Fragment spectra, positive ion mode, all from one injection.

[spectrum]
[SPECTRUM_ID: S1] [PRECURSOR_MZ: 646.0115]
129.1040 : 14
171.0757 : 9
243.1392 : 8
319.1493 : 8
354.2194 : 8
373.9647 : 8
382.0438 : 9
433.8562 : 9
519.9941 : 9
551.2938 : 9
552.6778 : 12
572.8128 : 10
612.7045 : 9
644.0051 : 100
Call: No confident match or formula. Retention time: 3.6 min.

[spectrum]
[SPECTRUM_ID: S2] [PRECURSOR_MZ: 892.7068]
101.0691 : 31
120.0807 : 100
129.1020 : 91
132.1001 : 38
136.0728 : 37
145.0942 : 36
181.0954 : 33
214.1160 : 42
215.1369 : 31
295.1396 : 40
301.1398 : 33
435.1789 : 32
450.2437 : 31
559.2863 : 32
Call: By mass alone: 120.0807 C8H10N+. Commonly read as 120.0807 (phenylalanine immonium), though other structures fit. Retention time: 5.9 min.

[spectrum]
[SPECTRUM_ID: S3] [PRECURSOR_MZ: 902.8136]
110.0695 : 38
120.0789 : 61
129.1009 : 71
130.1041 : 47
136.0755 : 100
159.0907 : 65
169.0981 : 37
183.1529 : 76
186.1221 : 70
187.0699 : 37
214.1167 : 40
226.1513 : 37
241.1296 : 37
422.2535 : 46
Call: Best ion formula, uncertain: C57H108NO6+. Some main peaks are unassigned, so the spectrum may be mixed. Retention time: 6.0 min.

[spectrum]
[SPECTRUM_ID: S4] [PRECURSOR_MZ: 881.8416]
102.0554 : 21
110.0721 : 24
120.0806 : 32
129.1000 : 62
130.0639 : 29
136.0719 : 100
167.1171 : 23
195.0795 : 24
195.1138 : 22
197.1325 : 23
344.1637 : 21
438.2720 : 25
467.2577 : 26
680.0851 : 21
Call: By mass alone: 120.0806 C8H10N+, 102.0554 C4H8NO2+. Commonly read as 120.0806 (phenylalanine immonium), though other structures fit. Retention time: 6.1 min.

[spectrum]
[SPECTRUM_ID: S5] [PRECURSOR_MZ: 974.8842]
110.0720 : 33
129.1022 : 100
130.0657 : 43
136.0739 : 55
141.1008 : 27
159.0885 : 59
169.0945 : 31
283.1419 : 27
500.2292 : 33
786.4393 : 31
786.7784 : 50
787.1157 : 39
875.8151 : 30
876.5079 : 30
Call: By mass alone: 130.0657 C9H8N+. Commonly read as 130.0657 (indole methylene), though other structures fit. Retention time: 6.4 min.

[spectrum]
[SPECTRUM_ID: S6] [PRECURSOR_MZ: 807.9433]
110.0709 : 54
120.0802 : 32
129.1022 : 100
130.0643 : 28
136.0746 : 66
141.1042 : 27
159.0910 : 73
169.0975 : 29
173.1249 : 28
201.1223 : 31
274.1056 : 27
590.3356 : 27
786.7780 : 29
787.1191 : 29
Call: By mass alone: 159.0910 C10H11N2+, 130.0643 C9H8N+, 120.0802 C8H10N+. Commonly read as 159.0910 (tryptophan immonium), 130.0643 (indole methylene), 120.0802 (phenylalanine immonium), though other structures fit. Retention time: 6.4 min.

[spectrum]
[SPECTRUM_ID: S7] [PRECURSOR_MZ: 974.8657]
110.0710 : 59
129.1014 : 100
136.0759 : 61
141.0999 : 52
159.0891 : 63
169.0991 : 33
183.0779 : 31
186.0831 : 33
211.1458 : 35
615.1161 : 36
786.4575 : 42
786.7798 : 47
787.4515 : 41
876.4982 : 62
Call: By mass alone: 136.0759 C8H10NO+. Commonly read as 136.0759 (tyrosine immonium), though other structures fit. Retention time: 6.4 min.

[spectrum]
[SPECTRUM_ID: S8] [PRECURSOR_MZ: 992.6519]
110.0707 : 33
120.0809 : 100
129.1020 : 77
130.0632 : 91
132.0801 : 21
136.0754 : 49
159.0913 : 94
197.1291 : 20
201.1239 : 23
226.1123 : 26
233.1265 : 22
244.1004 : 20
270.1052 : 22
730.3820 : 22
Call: By mass alone: 132.0801 C9H10N+, 120.0809 C8H10N+. Commonly read as 120.0809 (phenylalanine immonium), though other structures fit. Retention time: 6.5 min.

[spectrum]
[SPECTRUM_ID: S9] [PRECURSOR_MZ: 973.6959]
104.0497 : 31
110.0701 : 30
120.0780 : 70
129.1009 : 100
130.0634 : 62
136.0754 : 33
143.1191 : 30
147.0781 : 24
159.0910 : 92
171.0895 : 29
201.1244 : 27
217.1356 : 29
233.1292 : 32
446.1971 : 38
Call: By mass alone: 159.0910 C10H11N2+, 104.0497 C7H6N+. Commonly read as 159.0910 (tryptophan immonium), though other structures fit. Retention time: 6.5 min.

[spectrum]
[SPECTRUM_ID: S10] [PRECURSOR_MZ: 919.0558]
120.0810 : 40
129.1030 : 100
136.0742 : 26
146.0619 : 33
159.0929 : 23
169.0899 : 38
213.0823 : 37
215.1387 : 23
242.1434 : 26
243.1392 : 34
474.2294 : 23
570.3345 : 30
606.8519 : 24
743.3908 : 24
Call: By mass alone: 129.1030 C6H13N2O+, 120.0810 C8H10N+. Commonly read as 120.0810 (phenylalanine immonium), though other structures fit. Retention time: 6.6 min.

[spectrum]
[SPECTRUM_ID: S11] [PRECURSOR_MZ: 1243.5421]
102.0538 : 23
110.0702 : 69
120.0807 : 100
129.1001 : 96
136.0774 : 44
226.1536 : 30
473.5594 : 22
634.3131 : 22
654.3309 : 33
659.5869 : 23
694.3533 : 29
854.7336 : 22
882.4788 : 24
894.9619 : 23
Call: By mass alone: 120.0807 C8H10N+, 102.0538 C4H8NO2+. Commonly read as 120.0807 (phenylalanine immonium), though other structures fit. Retention time: 6.6 min.

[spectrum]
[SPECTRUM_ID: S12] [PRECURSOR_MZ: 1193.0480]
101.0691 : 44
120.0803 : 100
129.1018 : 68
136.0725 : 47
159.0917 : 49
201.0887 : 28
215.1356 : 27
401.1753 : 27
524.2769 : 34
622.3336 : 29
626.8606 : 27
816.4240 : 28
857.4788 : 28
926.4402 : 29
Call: By mass alone: 120.0803 C8H10N+. Commonly read as 120.0803 (phenylalanine immonium), though other structures fit. Retention time: 6.6 min.

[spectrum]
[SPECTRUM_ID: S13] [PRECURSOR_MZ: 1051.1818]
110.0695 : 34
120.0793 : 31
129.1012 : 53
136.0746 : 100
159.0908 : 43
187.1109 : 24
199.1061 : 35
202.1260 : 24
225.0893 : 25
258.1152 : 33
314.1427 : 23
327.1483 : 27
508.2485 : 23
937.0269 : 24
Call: By mass alone: 159.0908 C10H11N2+. Commonly read as 159.0908 (tryptophan immonium), though other structures fit. Retention time: 6.6 min.

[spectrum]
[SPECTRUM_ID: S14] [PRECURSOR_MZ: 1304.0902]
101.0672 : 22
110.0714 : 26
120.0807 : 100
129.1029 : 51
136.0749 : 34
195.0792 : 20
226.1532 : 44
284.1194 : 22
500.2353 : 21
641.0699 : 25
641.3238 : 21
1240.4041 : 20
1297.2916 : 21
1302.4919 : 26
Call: By mass alone: 129.1029 C6H13N2O+, 120.0807 C8H10N+. Commonly read as 120.0807 (phenylalanine immonium), though other structures fit. Retention time: 6.7 min.

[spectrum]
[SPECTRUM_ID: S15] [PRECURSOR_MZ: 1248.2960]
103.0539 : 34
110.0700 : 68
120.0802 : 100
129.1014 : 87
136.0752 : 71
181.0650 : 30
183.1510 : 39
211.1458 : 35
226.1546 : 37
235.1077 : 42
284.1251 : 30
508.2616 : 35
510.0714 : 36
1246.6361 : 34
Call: By mass alone: 120.0802 C8H10N+, 103.0539 C8H7+. Commonly read as 120.0802 (phenylalanine immonium), though other structures fit. Retention time: 6.7 min.

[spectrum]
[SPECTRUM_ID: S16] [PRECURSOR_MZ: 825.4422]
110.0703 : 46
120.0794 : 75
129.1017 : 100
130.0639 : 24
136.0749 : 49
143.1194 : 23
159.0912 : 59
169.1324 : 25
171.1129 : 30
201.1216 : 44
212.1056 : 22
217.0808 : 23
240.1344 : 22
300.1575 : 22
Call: Not annotated. Retention time: 6.8 min.

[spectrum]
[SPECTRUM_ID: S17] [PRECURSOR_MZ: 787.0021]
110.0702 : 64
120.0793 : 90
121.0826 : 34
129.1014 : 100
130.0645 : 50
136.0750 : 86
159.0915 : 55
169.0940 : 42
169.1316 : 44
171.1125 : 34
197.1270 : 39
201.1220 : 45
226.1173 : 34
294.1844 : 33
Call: By mass alone: 130.0645 C9H8N+. Commonly read as 130.0645 (indole methylene), though other structures fit. Retention time: 6.8 min.

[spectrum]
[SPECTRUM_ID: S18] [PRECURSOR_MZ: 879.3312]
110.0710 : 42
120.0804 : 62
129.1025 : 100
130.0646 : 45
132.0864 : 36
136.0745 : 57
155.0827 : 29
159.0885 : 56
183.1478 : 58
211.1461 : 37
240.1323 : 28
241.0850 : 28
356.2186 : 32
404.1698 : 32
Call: By mass alone: 130.0646 C9H8N+, 129.1025 C6H13N2O+, 120.0804 C8H10N+. Commonly read as 130.0646 (indole methylene), 120.0804 (phenylalanine immonium), though other structures fit. Retention time: 6.8 min.

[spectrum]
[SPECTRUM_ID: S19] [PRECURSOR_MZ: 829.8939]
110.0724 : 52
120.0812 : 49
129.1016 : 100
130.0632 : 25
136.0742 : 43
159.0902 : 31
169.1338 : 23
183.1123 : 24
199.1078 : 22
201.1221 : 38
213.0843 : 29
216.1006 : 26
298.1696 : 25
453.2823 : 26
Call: By mass alone: 169.1338 C9H17N2O+, 120.0812 C8H10N+. Commonly read as 120.0812 (phenylalanine immonium), though other structures fit. Retention time: 6.9 min.

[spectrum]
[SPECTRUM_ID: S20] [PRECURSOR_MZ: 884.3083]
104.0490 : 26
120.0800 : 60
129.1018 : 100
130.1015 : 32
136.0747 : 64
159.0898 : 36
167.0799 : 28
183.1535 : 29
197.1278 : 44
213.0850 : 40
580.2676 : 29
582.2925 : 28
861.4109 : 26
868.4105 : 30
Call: By mass alone: 120.0800 C8H10N+, 104.0490 C7H6N+. Commonly read as 120.0800 (phenylalanine immonium), though other structures fit. Retention time: 6.9 min.

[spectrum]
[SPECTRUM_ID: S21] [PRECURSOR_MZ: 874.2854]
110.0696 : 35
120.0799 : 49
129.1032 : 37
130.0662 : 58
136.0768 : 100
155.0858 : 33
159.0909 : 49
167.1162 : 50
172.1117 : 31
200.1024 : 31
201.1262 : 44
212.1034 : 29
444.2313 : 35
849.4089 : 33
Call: By mass alone: 172.1117 C12H14N+, 159.0909 C10H11N2+, 155.0858 C12H11+, 120.0799 C8H10N+. Commonly read as 159.0909 (tryptophan immonium), 120.0799 (phenylalanine immonium), though other structures fit. Retention time: 7.4 min.

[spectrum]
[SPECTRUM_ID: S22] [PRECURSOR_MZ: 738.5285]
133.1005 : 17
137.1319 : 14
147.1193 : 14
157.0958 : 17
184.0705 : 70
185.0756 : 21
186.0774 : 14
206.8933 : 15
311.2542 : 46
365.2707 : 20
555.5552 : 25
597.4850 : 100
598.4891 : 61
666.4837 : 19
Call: By mass alone: 137.1319 C10H17+, 133.1005 C10H13+. Retention time: 12.9 min.

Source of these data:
Organism or sample type: Mus musculus
Mass spectrometer: maXis
Preparation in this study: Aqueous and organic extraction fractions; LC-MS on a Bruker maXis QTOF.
Extract: aqueous
Data set: Mouse dataset
Tags: Mouse
Accession: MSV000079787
